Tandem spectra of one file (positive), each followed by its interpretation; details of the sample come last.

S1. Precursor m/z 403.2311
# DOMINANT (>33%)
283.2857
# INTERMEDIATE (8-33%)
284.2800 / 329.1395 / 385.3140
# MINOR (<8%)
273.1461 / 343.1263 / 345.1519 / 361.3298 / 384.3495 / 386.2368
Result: Best ion formula, uncertain: C20H35O8+. A better scan would help confirm this. Some main peaks are unassigned, so the spectrum may be mixed. Retention 33.1 min.

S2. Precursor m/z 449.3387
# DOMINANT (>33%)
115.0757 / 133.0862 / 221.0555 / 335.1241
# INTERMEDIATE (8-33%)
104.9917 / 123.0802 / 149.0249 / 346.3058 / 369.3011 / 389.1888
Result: The ion is C26H45N2O4+. A better scan would help confirm this. Retention 33.2 min.

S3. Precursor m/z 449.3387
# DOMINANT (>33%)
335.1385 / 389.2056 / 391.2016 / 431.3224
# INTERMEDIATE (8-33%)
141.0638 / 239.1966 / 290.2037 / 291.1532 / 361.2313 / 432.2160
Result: Best ion formula, uncertain: C26H45N2O4+. A better scan would help confirm this. Retention 33.2 min.

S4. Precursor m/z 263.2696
# DOMINANT (>33%)
132.1385 [C7H18NO+]
# MINOR (<8%)
104.9923 / 146.1541
Result: Best ion formula, uncertain: C14H35N2O2+. Estimated probability 0.74. Retention 33.2 min.

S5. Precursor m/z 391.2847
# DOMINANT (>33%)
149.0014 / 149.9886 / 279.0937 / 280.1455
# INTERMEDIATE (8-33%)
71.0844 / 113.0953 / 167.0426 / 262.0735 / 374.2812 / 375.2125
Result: Best ion formula, uncertain: C24H39O4+. Some main peaks are unassigned, so the spectrum may be mixed. Retention 33.2 min.

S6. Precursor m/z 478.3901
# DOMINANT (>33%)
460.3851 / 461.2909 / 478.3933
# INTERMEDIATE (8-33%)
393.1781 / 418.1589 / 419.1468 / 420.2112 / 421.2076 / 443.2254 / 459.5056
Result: Best ion formula, uncertain: C29H52NO4+. A better scan would help confirm this. Some main peaks are unassigned, so the spectrum may be mixed. Retention 33.3 min.

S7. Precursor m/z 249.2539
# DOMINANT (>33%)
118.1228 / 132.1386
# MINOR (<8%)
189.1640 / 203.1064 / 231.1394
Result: Small ions: 132.1386 C7H18NO+, 118.1228 C6H16NO+. No formula scored well. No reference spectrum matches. Retention 33.3 min.

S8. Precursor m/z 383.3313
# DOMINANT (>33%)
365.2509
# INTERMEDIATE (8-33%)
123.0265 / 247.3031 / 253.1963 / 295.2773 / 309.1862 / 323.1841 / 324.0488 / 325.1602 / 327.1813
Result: Best ion formula, uncertain: C27H43O+. A better scan would help confirm this. Some main peaks are unassigned, so the spectrum may be mixed. Retention 33.3 min.

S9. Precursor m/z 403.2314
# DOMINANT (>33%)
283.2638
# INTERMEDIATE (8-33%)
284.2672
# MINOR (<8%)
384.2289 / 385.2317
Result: Best ion formula, uncertain: C20H35O8+. A better scan would help confirm this. Estimated probability 0.55. Retention 33.3 min.

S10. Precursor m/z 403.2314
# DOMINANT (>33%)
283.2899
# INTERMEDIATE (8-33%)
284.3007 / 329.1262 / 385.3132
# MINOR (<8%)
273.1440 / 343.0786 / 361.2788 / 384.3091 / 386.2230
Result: Best ion formula, uncertain: C20H35O8+. A better scan would help confirm this. Some main peaks are unassigned, so the spectrum may be mixed. Retention 33.3 min.

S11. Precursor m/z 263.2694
# DOMINANT (>33%)
132.1385 [C7H18NO+]
# MINOR (<8%)
104.9923
Result: Best ion formula, uncertain: C14H35N2O2+. Estimated probability 0.74. Retention 33.4 min.

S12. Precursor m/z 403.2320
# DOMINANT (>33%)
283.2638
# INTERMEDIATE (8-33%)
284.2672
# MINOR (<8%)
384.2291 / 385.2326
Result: Best ion formula, uncertain: C20H35O8+. Estimated probability 0.51. Retention 33.5 min.

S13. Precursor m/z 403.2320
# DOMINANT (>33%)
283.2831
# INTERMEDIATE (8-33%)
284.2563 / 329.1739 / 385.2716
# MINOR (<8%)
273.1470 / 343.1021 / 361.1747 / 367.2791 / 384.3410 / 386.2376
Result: Best ion formula, uncertain: C20H35O8+. A better scan would help confirm this. Some main peaks are unassigned, so the spectrum may be mixed. Retention 33.5 min.

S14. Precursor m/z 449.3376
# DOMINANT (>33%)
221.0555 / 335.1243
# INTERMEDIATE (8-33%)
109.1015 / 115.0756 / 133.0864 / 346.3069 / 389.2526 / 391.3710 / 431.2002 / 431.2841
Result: Best ion formula, uncertain: C26H45N2O4+. A better scan would help confirm this. Retention 33.6 min.

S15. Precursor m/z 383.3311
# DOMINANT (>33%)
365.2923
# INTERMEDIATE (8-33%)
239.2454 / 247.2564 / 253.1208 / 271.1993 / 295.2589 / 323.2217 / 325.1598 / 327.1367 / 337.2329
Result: Best ion formula, uncertain: C27H43O+. A better scan would help confirm this. Some main peaks are unassigned, so the spectrum may be mixed. Retention 33.6 min.

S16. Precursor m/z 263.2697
# DOMINANT (>33%)
132.1385 [C7H18NO+]
# MINOR (<8%)
104.9923 / 146.1545
Result: Best ion formula, uncertain: C14H35N2O2+. Estimated probability 0.74. Retention 33.6 min.

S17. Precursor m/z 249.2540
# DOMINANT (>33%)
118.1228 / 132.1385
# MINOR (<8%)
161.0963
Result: Small ions: 132.1385 C7H18NO+, 118.1228 C6H16NO+. No formula scored well. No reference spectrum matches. Retention 33.7 min.

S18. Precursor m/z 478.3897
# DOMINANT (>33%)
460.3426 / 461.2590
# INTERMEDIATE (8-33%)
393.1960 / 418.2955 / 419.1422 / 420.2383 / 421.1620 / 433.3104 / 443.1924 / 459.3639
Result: Best ion formula, uncertain: C29H52NO4+. A better scan would help confirm this. Some main peaks are unassigned, so the spectrum may be mixed. Retention 33.7 min.

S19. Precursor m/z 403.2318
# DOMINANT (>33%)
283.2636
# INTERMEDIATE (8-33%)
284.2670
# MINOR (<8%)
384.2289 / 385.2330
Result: Best ion formula, uncertain: C20H35O8+. A better scan would help confirm this. Estimated probability 0.84. Retention 33.7 min.

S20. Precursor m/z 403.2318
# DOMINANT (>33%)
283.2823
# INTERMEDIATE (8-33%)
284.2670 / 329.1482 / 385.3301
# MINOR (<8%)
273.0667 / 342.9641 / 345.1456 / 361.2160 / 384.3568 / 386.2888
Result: Best ion formula, uncertain: C20H35O8+. A better scan would help confirm this. Some main peaks are unassigned, so the spectrum may be mixed. Retention 33.7 min.

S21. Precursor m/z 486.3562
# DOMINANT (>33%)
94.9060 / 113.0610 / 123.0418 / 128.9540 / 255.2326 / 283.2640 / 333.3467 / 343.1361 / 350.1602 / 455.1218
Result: Best ion formula, uncertain: C30H48NO4+. A better scan would help confirm this. Retention 33.8 min.

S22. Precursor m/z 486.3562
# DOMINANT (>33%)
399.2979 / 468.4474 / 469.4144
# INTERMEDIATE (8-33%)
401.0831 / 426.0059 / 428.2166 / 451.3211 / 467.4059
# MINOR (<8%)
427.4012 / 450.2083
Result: Best ion formula, uncertain: C30H48NO4+. A better scan would help confirm this. Some main peaks are unassigned, so the spectrum may be mixed. Retention 33.8 min.

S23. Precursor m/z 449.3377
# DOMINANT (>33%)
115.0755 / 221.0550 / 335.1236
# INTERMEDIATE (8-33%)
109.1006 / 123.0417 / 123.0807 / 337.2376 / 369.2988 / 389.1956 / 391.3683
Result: Best ion formula, uncertain: C26H45N2O4+. A better scan would help confirm this. Retention 33.8 min.

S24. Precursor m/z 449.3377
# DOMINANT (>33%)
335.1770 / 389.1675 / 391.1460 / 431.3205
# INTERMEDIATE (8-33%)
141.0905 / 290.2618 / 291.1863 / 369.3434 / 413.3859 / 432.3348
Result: Best ion formula, uncertain: C26H45N2O4+. Retention 33.8 min.

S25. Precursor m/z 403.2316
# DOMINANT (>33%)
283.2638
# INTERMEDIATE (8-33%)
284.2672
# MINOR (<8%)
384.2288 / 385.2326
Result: Best ion formula, uncertain: C20H35O8+. A better scan would help confirm this. Estimated probability 0.68. Retention 33.9 min.

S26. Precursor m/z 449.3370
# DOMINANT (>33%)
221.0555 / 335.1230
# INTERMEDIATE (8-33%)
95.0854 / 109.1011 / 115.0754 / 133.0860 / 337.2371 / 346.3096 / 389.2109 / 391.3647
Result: Best ion formula, uncertain: C26H45N2O4+. Retention 34.0 min.

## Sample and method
Mass spectrometer: LTQ Velos ETD
Run type: pooled QC
Method: LC-MS/MS lipidomics positive mode
Dataset: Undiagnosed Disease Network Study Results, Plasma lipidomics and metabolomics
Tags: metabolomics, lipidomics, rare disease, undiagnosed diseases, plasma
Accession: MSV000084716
